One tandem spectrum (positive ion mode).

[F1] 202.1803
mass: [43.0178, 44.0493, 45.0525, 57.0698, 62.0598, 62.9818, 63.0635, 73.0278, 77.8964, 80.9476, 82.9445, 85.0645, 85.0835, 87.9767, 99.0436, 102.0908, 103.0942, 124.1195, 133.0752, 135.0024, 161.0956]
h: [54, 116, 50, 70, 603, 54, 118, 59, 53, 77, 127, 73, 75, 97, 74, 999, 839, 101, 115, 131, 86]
label: ["C2H3O+", "C2H6N+", null, "C4H9+", "C2H8NO+", null, null, "C3H5O2+", null, null, null, "C5H9O+", null, null, "C5H7O2+", "C5H12NO+", null, null, null, null, null]
Annotation: Tentatively 4-Hydroxy-1-(2-hydroxyethyl)-2,2,6,6-tetramethylpiperidine, CC1(C)CC(O)CC(C)(C)N1CCO (C11H23NO2, [M+H]+). Retention 459 s.
Possible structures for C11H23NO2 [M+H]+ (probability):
- 4-Hydroxy-1-(2-hydroxyethyl)-2,2,6,6-tetramethylpiperidine, CC1(C)CC(O)CC(C)(C)N1CCO (0.63)
- 1-(methoxymethyl)-2,2,6,6-tetramethylpiperidin-4-ol, COCN1C(C)(C)CC(O)CC1(C)C (0.04)
- none of these (0.33)

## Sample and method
Organism: Homo sapiens
MS platform: Orbitrap Eclipse
This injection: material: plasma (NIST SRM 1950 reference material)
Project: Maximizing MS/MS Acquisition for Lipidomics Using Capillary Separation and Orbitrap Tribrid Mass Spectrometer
